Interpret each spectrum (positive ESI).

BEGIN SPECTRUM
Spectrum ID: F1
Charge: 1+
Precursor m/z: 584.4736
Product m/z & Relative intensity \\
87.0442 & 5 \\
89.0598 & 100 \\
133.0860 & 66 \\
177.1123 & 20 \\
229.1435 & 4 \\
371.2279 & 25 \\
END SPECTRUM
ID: Fragments: 133.0860 C6H13O3+, 89.0598 C4H9O2+. Tentatively CCCCCCCCCCCCCCOCCOCCOCCOCCOCCOCCOCCOCCO or a related isomer (C30H62O9, [M+NH4]+). Observed at 11.3 min.
Structure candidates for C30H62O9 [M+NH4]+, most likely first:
- CCCCCCCCCCCCCCOCCOCCOCCOCCOCCOCCOCCOCCO (0.60)
- none of these (0.40)

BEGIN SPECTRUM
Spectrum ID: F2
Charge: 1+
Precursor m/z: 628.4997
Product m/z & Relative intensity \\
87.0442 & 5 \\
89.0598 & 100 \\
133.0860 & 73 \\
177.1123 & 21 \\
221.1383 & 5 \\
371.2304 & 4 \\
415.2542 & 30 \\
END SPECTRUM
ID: Assigned ions: 415.2542 C18H39O10+, 177.1123 C8H17O4+, 133.0860 C6H13O3+, 89.0598 C4H9O2+. Tentatively CCCCCCCCCCCCCCOCCOCCOCCOCCOCCOCCOCCOCCOCCO or a related isomer (C32H66O10, [M+NH4]+). Likely class: Organooxygen compounds. Observed at 11.3 min.
Structure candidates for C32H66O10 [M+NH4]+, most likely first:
- CCCCCCCCCCCCCCOCCOCCOCCOCCOCCOCCOCCOCCOCCO (0.65)
- none of these (0.35)

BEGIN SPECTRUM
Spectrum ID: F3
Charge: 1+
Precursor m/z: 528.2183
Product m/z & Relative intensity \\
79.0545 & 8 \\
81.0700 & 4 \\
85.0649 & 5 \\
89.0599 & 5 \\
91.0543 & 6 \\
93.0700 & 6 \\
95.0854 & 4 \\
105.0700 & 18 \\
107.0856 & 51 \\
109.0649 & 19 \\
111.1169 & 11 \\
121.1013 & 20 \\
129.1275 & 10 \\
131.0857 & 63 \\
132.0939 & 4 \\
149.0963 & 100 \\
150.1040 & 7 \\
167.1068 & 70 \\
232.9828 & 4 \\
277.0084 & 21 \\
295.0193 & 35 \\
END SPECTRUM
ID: Small ions: 167.1068 C10H15O2+, 149.0963 C10H13O+, 131.0857 C10H11+, 121.1013 C9H13+, 107.0856 C8H11+. Observed at 11.3 min.

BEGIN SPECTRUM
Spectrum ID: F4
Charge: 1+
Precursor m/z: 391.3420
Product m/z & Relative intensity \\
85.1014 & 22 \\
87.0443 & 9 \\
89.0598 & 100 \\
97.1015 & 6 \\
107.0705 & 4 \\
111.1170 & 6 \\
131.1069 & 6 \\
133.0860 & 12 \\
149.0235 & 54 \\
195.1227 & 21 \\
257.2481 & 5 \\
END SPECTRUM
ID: Assigned ions: 195.1227 C8H19O5+, 131.1069 C7H15O2+, 111.1170 C8H15+, 97.1015 C7H13+, 87.0443 C4H7O2+, 85.1014 C6H13+. Tentatively 2-[2-[2-(2-tetradecoxyethoxy)ethoxy]ethoxy]ethanol, CCCCCCCCCCCCCCOCCOCCOCCOCCO or a related isomer (C22H46O5, [M+H]+). Observed at 11.3 min.
Structure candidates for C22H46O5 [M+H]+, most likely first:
- 2-[2-[2-(2-tetradecoxyethoxy)ethoxy]ethoxy]ethanol, CCCCCCCCCCCCCCOCCOCCOCCOCCO (0.68)
- none of these (0.32)

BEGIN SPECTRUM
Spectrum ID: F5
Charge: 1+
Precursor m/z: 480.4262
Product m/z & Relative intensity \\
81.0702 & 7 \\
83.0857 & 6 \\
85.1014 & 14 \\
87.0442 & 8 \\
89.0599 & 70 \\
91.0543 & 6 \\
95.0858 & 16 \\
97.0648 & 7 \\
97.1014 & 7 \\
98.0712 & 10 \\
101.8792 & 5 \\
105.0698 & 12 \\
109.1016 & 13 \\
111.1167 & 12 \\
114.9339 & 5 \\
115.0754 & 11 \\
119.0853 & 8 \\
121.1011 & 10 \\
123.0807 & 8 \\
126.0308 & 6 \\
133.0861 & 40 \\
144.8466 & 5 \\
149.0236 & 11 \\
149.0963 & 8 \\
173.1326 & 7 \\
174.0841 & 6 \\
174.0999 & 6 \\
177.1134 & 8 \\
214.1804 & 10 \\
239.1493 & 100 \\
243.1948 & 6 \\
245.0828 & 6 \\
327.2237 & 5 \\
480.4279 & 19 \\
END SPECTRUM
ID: Main product ions: 239.1493 C10H23O6+, 109.1016 C8H13+, 95.0858 C7H11+, 85.1014 C6H13+. C26H58NO6+; most likely C26H54O6 as [M+NH4]+. No structure assigned. Observed at 11.3 min.
Structure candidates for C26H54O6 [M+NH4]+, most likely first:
- 2-[2-[2-[2-(2-hexadecoxyethoxy)ethoxy]ethoxy]ethoxy]ethanol, CCCCCCCCCCCCCCCCOCCOCCOCCOCCOCCO (0.38)
- none of these (0.62)

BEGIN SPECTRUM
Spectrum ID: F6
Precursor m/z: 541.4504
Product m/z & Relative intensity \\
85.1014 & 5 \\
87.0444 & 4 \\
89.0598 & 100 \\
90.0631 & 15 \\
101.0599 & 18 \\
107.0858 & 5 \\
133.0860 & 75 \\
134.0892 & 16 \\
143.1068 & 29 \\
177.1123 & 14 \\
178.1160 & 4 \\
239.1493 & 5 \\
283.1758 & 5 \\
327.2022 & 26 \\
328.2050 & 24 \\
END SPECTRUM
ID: Tentatively CCCCCCCCCCCCCCOCCOCCOCCOCCOCCOCCOCCO or a related isomer (C28H58O8, [M+NH4]+). What was isolated is the M+1 isotope of that ion. Observed at 11.4 min.

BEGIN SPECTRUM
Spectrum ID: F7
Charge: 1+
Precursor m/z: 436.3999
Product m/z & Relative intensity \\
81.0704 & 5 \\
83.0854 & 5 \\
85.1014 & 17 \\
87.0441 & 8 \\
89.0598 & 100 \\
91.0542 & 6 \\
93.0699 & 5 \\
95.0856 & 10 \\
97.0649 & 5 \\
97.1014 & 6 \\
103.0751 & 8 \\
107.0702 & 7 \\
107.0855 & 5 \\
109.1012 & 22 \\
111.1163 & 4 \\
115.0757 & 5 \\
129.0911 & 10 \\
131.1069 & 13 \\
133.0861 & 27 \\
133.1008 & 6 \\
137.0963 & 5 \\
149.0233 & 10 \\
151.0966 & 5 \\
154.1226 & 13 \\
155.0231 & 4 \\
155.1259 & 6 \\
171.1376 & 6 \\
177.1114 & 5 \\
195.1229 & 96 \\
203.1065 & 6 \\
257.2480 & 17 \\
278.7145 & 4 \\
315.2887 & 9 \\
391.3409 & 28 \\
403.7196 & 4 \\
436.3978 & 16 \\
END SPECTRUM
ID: Assigned ions: 195.1229 C8H19O5+, 154.1226 C9H16NO+, 131.1069 C7H15O2+, 109.1012 C8H13+, 95.0856 C7H11+, 85.1014 C6H13+. Ion formula probably C24H54NO5+. Observed at 11.4 min.
Structure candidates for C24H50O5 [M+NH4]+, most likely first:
- 2-[2-[2-(2-hexadecoxyethoxy)ethoxy]ethoxy]ethanol, CCCCCCCCCCCCCCCCOCCOCCOCCOCCO (0.45)
- none of these (0.55)

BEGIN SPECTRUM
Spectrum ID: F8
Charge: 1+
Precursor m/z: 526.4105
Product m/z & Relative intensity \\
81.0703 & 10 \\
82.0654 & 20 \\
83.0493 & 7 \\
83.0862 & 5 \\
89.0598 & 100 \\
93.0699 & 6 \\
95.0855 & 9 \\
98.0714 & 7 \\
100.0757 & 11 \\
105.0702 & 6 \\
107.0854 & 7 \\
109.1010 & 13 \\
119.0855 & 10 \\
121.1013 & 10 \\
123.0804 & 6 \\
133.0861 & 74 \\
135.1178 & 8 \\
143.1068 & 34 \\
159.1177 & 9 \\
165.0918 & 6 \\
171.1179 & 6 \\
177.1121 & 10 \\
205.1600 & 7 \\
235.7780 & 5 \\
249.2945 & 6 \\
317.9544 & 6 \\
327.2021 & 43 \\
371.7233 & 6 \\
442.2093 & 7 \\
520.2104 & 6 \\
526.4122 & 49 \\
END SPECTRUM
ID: Peaks explained: 143.1068 C8H15O2+, 109.1010 C8H13+, 81.0703 C6H9+. Ion formula probably C30H56NO6+. Observed at 11.4 min.

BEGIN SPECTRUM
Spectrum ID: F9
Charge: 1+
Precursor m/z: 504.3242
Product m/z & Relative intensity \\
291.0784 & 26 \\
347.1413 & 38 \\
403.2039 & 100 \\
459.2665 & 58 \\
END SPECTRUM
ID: Mass differences fit C2H7N to 459.2665. Tentative formulas, best first: C29H47NO4P+ (score 0.27, explains 95%). Observed at 11.4 min.

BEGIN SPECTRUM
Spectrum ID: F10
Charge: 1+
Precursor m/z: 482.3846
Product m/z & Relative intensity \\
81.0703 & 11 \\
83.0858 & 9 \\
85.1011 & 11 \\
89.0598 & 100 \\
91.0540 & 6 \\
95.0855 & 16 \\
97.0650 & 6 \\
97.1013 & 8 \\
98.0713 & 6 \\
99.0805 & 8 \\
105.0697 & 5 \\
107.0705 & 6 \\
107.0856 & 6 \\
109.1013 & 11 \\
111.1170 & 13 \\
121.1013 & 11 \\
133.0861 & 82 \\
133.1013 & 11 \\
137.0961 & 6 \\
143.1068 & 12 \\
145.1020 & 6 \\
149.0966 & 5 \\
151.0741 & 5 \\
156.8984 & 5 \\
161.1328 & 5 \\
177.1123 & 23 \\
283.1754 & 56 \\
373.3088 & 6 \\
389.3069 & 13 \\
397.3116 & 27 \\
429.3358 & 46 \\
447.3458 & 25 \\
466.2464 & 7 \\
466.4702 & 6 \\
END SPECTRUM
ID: C28H52NO5+; most likely C28H48O5 as [M+NH4]+. No structure assigned. A better scan would help confirm this. Observed at 11.4 min.

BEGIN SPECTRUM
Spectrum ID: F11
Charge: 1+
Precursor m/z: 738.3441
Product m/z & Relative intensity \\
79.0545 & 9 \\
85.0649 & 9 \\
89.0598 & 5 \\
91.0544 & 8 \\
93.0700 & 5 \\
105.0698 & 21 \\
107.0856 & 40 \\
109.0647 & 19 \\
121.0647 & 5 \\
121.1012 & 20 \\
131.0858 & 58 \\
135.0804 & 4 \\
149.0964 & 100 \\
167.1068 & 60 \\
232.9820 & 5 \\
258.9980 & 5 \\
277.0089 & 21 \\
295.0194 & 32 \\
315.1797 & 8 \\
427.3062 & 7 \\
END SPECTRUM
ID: Small ions: 167.1068 C10H15O2+, 149.0964 C10H13O+, 131.0858 C10H11+, 107.0856 C8H11+, 105.0698 C8H9+. Tentative formulas, best first: C31H58NNaO15P+ (score 0.08, explains 100%). Observed at 11.5 min.

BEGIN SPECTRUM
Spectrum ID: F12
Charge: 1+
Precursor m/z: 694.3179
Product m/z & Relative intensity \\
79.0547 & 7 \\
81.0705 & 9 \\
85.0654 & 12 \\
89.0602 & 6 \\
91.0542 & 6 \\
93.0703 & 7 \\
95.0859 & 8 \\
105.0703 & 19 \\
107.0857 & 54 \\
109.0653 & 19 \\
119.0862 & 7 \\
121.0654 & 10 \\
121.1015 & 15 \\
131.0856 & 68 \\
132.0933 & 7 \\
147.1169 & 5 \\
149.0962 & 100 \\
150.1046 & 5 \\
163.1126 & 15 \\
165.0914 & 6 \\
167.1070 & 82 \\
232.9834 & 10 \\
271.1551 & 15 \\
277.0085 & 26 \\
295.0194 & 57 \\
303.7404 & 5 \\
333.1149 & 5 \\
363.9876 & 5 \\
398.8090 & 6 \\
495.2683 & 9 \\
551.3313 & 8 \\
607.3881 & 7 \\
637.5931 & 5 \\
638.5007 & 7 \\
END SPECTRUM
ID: Small ions: 167.1070 C10H15O2+, 149.0962 C10H13O+, 131.0856 C10H11+, 109.0653 C7H9O+, 107.0857 C8H11+. Observed at 11.5 min.

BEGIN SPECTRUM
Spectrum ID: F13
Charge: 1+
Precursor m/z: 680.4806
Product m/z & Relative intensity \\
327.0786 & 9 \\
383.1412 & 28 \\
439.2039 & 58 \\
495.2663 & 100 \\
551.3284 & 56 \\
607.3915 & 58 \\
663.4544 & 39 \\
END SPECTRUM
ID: Mass differences fit NH3 to 663.4544. Fragment formulas: 607.3915 C38H56O4P+, 551.3284 C34H48O4P+, 495.2663 C30H40O4P+, 439.2039 C26H32O4P+. Likely Tris(2,4-di-tert-butylphenyl)phosphate, CC(C)(C)c1ccc(OP(=O)(Oc2ccc(C(C)(C)C)cc2C(C)(C)C)Oc2ccc(C(C)(C)C)cc2C(C)(C)C)c(C(C)(C)C)c1 (C42H63O4P, [M+NH4]+). Observed at 11.5 min.
Structure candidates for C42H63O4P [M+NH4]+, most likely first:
- Tris(2,4-di-tert-butylphenyl)phosphate, CC(C)(C)c1ccc(OP(=O)(Oc2ccc(C(C)(C)C)cc2C(C)(C)C)Oc2ccc(C(C)(C)C)cc2C(C)(C)C)c(C(C)(C)C)c1 (0.84)
- none of these (0.16)

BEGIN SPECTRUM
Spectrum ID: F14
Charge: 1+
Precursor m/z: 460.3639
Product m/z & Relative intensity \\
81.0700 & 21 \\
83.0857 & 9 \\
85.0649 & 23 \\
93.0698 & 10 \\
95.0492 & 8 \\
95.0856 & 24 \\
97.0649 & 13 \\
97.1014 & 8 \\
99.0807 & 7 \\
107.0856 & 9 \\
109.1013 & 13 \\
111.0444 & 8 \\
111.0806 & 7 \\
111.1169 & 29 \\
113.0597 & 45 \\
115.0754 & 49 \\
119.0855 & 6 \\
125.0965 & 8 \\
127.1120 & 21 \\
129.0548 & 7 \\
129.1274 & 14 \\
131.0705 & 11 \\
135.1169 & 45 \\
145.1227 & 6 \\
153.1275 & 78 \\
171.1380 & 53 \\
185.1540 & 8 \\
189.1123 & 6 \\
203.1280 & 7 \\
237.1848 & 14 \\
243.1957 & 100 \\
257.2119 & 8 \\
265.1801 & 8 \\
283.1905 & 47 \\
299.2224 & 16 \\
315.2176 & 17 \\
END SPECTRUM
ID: Assigned ions: 243.1957 C14H27O3+, 153.1275 C10H17O+. Ion formula probably C25H50NO6+. Observed at 11.5 min.

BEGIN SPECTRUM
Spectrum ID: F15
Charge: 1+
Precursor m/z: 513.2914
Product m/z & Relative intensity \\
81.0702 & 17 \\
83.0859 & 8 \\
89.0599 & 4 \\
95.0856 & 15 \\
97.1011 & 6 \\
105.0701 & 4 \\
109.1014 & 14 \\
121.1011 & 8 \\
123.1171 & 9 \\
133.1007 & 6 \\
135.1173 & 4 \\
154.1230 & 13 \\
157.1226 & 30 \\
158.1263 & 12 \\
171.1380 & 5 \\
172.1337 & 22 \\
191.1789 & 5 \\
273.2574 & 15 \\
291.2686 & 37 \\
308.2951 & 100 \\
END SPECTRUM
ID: Small ions: 172.1337 C9H18NO2+, 157.1226 C9H17O2+, 109.1014 C8H13+, 95.0856 C7H11+, 81.0702 C6H9+. Observed at 11.6 min.

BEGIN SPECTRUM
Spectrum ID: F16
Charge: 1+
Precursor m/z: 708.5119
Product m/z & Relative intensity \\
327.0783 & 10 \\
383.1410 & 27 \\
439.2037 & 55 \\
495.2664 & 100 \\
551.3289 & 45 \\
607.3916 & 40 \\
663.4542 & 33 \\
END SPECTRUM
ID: Likely siloxane background ion. A better scan would help confirm this. Observed at 11.6 min.

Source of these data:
Source given for the study: environmental samples
Instrument: Q Exactive
Study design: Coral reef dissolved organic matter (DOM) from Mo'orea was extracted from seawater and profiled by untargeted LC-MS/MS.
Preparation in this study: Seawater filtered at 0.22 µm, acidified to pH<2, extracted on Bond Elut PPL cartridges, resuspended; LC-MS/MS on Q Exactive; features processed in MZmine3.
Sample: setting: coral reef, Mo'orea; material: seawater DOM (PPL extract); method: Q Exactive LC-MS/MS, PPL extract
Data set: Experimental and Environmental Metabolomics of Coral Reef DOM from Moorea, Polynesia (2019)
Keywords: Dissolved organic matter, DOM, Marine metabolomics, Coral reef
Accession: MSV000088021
